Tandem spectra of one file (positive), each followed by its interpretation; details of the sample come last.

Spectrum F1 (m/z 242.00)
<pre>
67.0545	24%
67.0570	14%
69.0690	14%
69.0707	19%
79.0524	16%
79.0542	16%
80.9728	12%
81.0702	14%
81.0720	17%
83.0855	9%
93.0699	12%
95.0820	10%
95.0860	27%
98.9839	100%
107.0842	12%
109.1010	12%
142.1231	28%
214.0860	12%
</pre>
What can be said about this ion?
Formula: undetermined. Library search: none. Retention time: 755 s.

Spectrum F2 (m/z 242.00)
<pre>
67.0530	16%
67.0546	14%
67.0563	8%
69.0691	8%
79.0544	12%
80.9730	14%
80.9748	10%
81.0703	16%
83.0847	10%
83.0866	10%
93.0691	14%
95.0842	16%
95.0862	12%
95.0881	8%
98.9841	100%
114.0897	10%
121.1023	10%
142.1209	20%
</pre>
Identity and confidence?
Formula: undetermined. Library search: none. Retention time: 755 s.

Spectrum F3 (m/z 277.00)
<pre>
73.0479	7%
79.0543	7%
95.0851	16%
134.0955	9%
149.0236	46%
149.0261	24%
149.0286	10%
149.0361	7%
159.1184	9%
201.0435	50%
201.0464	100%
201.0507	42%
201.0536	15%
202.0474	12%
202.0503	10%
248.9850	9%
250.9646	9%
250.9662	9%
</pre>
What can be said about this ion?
Small ions: 79.0543 C6H7+. Formula: undetermined. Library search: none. Retention time: 756 s.

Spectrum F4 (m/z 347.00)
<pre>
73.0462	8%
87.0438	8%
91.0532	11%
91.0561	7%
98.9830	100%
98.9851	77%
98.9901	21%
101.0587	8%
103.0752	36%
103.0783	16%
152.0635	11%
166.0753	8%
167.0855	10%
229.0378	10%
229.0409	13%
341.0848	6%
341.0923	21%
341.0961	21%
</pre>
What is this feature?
Small ions: 103.0752 C5H11O2+, 87.0438 C4H7O2+. Formula: undetermined. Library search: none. Retention time: 756 s.

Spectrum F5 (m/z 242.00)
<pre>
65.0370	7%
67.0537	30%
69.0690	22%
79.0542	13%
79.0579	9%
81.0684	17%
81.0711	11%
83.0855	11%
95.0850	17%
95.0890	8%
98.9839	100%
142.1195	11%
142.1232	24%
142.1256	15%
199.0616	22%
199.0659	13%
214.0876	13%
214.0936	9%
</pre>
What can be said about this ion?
Formula: undetermined. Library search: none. Retention time: 756 s.

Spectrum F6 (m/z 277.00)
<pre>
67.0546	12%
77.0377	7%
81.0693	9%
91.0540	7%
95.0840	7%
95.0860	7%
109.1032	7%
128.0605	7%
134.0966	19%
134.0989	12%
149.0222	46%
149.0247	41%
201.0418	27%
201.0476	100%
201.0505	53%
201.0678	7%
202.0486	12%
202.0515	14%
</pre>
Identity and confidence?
Small ions: 91.0540 C7H7+, 67.0546 C5H7+. Formula: undetermined. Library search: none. Retention time: 756 s.

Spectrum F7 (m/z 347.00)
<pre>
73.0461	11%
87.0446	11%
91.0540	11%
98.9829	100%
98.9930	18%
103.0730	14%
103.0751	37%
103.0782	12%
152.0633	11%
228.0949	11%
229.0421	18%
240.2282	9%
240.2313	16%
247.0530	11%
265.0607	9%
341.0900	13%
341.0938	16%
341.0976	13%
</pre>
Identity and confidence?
Small ions: 103.0751 C5H11O2+, 91.0540 C7H7+. Formula: undetermined. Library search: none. Retention time: 756 s.

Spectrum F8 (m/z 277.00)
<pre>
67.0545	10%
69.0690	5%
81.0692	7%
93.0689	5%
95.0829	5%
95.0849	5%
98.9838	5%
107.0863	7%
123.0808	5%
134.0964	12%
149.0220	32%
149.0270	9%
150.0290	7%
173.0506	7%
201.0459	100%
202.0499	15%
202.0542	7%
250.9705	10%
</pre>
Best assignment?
Small ions: 67.0545 C5H7+. Formula: undetermined. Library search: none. Retention time: 757 s.

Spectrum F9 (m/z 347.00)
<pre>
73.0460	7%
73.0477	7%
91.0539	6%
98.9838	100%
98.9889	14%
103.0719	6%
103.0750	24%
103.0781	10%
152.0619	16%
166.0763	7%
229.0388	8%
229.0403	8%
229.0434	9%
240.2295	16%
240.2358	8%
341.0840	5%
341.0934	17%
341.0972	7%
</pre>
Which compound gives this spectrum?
Small ions: 103.0750 C5H11O2+, 91.0539 C7H7+. Formula: undetermined. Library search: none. Retention time: 757 s.

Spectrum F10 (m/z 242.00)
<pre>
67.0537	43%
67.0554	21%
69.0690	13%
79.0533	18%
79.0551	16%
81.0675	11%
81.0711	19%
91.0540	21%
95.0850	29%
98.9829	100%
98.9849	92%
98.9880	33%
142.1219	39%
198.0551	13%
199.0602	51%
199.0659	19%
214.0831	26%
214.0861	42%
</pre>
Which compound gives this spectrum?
Formula: undetermined. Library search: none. Retention time: 757 s.

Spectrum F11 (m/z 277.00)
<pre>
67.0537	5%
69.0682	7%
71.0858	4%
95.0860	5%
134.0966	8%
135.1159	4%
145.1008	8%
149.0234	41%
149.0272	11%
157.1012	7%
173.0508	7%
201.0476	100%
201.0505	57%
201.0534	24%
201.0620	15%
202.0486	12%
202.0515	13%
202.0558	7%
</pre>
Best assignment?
Formula: undetermined. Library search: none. Retention time: 757 s.

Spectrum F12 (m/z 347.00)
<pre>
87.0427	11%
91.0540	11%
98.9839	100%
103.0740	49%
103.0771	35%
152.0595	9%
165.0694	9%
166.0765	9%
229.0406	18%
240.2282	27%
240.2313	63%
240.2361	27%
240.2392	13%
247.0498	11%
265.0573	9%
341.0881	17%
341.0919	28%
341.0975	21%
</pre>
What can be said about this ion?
Small ions: 91.0540 C7H7+. Formula: undetermined. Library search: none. Retention time: 757 s.

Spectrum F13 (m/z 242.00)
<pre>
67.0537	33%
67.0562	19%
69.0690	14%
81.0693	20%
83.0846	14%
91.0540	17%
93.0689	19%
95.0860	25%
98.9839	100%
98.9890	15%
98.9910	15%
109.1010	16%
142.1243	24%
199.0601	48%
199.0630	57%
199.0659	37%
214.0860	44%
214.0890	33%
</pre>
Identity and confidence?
Formula: undetermined. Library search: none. Retention time: 757 s.

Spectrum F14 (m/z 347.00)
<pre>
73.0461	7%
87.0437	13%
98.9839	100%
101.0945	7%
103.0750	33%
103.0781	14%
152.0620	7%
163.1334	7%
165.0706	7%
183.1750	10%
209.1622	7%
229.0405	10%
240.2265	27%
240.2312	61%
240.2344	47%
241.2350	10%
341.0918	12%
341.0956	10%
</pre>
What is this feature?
Small ions: 103.0750 C5H11O2+, 87.0437 C4H7O2+. Formula: undetermined. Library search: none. Retention time: 757 s.

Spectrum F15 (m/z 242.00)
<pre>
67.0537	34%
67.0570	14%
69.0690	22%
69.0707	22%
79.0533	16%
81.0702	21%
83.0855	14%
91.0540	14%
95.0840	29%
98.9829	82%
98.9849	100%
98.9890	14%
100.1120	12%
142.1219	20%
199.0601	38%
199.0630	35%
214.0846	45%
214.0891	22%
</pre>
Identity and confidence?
Formula: undetermined. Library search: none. Retention time: 758 s.

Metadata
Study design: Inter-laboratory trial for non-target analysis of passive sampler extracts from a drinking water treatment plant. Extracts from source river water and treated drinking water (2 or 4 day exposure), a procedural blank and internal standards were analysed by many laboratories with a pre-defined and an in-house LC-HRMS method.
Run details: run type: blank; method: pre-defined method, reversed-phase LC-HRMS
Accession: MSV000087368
